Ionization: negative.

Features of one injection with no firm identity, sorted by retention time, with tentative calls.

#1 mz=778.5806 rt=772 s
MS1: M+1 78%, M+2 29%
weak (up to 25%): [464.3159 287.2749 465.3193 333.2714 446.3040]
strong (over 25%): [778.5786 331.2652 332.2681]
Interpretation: A weak lead: PE O-40:5, C45H82NO7P, [M-H]-.
Annotated peaks: 778.5786: C45H81NO7P- (precursor); 464.3159: C23H47NO6P-; 446.3040: C23H45NO5P-; 331.2652: C22H35O2-; 287.2749: C21H35-

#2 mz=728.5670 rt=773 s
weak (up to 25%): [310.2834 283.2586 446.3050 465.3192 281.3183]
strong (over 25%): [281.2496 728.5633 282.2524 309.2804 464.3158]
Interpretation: C41H79NO7P-; most likely C41H80NO7P as [M-H]-. No structure assigned. Likely class: Glycerophospholipids. The spectrum may be mixed.
Annotated peaks: 728.5633: C41H79NO7P- (precursor); 464.3158: C23H47NO6P-; 446.3050: C23H45NO5P-; 309.2804: C20H37O2-; 281.2496: C18H33O2-

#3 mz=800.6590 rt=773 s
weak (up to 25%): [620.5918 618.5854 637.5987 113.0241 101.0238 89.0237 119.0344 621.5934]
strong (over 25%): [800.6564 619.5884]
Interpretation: A weak lead: HexCer 40:1;O3, C46H89NO9, [M-H]-. The selected precursor is its M+2 isotope peak. The spectrum may be mixed.

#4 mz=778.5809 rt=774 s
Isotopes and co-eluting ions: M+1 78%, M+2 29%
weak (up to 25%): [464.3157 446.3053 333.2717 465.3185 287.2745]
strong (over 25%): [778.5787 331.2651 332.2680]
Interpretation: A weak lead: PE O-40:5, C45H82NO7P, [M-H]-.
Annotated peaks: 778.5787: C45H81NO7P- (precursor); 464.3157: C23H47NO6P-; 446.3053: C23H45NO5P-; 331.2651: C22H35O2-; 287.2745: C21H35-

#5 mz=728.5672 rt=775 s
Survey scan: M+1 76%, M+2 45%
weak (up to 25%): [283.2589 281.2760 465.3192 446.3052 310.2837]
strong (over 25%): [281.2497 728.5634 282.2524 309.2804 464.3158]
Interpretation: C41H79NO7P-; most likely C41H80NO7P as [M-H]-. No structure assigned. Likely class: Glycerophospholipids.
Annotated peaks: 728.5634: C41H79NO7P- (precursor); 464.3158: C23H47NO6P-; 446.3052: C23H45NO5P-; 309.2804: C20H37O2-; 281.2497: C18H33O2-

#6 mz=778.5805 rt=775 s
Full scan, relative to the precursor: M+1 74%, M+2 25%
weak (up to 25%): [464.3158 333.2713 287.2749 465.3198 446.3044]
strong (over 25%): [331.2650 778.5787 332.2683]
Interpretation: A weak lead: PE O-40:5, C45H82NO7P, [M-H]-.
Annotated peaks: 778.5787: C45H81NO7P- (precursor); 464.3158: C23H47NO6P-; 446.3044: C23H45NO5P-; 331.2650: C22H35O2-; 287.2749: C21H35-

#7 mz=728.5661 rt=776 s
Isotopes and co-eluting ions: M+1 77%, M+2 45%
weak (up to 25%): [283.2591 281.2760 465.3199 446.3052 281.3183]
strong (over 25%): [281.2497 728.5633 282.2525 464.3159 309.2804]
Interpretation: C41H79NO7P-; most likely C41H80NO7P as [M-H]-. No structure assigned. Likely class: Glycerophospholipids.
Annotated peaks: 728.5633: C41H79NO7P- (precursor); 464.3159: C23H47NO6P-; 446.3052: C23H45NO5P-; 309.2804: C20H37O2-; 281.2497: C18H33O2-

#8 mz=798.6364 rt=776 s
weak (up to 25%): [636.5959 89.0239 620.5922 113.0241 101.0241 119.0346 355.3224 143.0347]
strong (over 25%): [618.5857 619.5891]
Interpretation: Reads as multiply charged ion. Another ion of the same compound would help confirm this. The spectrum may be mixed.

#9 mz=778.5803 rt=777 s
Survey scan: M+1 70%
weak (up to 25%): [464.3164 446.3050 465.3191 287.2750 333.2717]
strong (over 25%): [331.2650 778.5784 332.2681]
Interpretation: A weak lead: PE O-40:5, C45H82NO7P, [M-H]-.
Annotated peaks: 778.5784: C45H81NO7P- (precursor); 464.3164: C23H47NO6P-; 331.2650: C22H35O2-

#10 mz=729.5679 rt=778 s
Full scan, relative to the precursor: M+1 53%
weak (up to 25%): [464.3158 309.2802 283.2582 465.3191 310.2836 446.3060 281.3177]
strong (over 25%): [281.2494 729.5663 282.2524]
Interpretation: Probably PE O-36:2, C41H80NO7P, as [M-H]-. The selected precursor is its M+1 isotope peak.

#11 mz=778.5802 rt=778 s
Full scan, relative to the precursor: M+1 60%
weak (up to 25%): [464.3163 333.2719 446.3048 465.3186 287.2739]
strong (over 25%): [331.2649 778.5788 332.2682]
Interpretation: A weak lead: PE O-40:5, C45H82NO7P, [M-H]-.
Annotated peaks: 778.5788: C45H81NO7P- (precursor); 464.3163: C23H47NO6P-; 331.2649: C22H35O2-

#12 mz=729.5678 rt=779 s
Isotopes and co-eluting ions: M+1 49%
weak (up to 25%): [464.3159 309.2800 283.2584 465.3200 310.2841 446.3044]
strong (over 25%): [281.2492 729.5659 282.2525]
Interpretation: Probably PE O-36:2, C41H80NO7P, as [M-H]-. The selected precursor is its M+1 isotope peak.

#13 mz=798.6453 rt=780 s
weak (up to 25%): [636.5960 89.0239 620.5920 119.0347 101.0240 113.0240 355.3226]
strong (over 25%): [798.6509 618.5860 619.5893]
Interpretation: Reads as multiply charged ion. Another ion of the same compound would help confirm this. The spectrum may be mixed.

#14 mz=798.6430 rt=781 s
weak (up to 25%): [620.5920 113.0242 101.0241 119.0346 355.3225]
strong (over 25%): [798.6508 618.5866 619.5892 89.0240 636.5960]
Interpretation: Reads as multiply charged ion. Another ion of the same compound would help confirm this. The spectrum may be mixed.

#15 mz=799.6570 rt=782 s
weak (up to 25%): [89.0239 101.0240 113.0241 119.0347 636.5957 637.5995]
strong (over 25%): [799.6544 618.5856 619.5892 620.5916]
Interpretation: Probably HexCer 40:1;O3, C46H89NO9, as [M-H]-. The selected precursor is its M+1 isotope peak. The spectrum may be mixed.

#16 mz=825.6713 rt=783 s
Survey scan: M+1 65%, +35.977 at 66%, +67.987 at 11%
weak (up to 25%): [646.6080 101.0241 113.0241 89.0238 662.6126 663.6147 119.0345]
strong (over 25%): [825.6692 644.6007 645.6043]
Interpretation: Probably HexCer 42:2;O3, C48H91NO9, as [M-H]-. The selected precursor is its M+1 isotope peak.

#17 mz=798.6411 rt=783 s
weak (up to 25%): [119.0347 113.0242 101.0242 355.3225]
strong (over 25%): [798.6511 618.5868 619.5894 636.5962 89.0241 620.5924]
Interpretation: Reads as multiply charged ion. Another ion of the same compound would help confirm this. The spectrum may be mixed.

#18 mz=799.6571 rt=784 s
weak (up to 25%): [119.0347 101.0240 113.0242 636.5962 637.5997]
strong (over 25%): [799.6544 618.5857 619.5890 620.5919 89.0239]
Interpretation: Probably HexCer 40:1;O3, C46H89NO9, as [M-H]-. The selected precursor is its M+1 isotope peak. The spectrum may be mixed.

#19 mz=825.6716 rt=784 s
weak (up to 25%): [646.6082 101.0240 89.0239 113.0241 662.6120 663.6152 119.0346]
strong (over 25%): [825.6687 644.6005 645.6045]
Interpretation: Probably HexCer 42:2;O3, C48H91NO9, as [M-H]-. The selected precursor is its M+1 isotope peak. The spectrum may be mixed.

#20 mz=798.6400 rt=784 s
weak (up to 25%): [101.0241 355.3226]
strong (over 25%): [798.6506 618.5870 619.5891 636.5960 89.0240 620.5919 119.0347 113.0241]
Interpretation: Reads as multiply charged ion. Another ion of the same compound would help confirm this. The spectrum may be mixed.

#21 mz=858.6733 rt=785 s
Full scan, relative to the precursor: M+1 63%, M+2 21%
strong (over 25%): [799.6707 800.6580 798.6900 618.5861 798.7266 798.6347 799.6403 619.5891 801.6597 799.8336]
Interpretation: Probably HexCer 40:1;O3, C46H89NO9, as [M+CH3COO]-.
Annotated peaks: 800.6580: C46H90NO9-; 799.6707: C47H91O9-; 618.5861: C40H76NO3-

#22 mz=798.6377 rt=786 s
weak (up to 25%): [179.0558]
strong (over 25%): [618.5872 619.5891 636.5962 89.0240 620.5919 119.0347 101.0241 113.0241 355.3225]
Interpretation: Reads as multiply charged ion. Another ion of the same compound would help confirm this. The spectrum may be mixed.

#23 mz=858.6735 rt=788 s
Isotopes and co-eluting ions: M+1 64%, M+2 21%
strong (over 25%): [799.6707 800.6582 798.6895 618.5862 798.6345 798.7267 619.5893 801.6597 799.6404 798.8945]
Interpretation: Probably HexCer 40:1;O3, C46H89NO9, as [M+CH3COO]-.
Annotated peaks: 800.6582: C46H90NO9-; 799.6707: C47H91O9-; 618.5862: C40H76NO3-

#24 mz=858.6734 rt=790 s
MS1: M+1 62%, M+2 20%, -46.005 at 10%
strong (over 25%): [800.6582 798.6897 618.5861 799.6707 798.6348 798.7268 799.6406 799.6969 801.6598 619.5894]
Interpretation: Tentative composition C48H92NO11-. Much of the strong signal is not assigned to this ion.

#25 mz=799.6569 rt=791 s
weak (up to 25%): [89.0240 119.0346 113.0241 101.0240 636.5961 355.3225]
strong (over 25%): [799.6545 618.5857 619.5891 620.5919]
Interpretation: Losses from the precursor: C6H12O6 to 619.5891. The spectrum may be mixed.

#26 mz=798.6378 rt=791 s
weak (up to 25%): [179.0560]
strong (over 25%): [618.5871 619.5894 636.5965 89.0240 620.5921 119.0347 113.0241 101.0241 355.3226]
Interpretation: Reads as multiply charged ion. Another ion of the same compound would help confirm this. The spectrum may be mixed.

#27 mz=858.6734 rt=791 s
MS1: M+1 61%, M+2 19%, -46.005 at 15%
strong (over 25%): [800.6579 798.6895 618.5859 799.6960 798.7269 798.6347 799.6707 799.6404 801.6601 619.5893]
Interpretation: Tentative composition C48H92NO11-. Much of the strong signal is not assigned to this ion.

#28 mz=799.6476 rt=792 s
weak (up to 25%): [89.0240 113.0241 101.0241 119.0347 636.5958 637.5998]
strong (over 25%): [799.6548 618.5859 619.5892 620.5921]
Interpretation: A weak lead: HexCer 40:1;O3, C46H89NO9, [M-H]-. The selected precursor is its M+1 isotope peak. The spectrum may be mixed.

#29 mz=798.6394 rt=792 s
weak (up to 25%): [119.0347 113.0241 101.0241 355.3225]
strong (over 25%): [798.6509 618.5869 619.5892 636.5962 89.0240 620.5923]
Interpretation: Reads as multiply charged ion. Another ion of the same compound would help confirm this. The spectrum may be mixed.

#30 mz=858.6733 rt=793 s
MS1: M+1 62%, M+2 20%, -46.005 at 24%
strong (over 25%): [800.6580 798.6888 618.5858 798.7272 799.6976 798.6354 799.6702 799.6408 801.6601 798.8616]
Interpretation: Tentative composition C48H92NO11-. Much of the strong signal is not assigned to this ion.

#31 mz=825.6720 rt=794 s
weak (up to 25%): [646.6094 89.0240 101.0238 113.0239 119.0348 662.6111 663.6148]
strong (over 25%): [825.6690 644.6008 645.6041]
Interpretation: Probably HexCer 42:2;O3, C48H91NO9, as [M-H]-. The selected precursor is its M+1 isotope peak. The spectrum may be mixed.

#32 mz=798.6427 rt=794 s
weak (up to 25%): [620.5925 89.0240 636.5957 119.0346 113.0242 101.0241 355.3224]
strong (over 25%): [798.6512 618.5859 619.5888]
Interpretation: Reads as multiply charged ion. Another ion of the same compound would help confirm this. The spectrum may be mixed.

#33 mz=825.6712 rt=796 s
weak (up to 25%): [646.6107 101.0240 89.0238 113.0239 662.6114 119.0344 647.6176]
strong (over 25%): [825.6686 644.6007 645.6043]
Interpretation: Probably HexCer 42:2;O3, C48H91NO9, as [M-H]-. The selected precursor is its M+1 isotope peak. The spectrum may be mixed.

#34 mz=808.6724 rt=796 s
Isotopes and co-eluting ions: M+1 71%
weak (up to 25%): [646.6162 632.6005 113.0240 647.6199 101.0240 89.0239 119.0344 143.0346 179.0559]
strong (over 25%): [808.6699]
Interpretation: Probably HexCer 42:2;O2, C48H91NO8, as [M-H]-.
Annotated peaks: 808.6699: C48H90NO8- (precursor); 646.6162: C42H80NO3-; 632.6005: C41H78NO3-; 179.0559: C6H11O6-; 143.0346: C6H7O4-; 119.0344: C4H7O4-; 113.0240: C5H5O3-; 101.0240: C4H5O3-; 89.0239: C3H5O3-
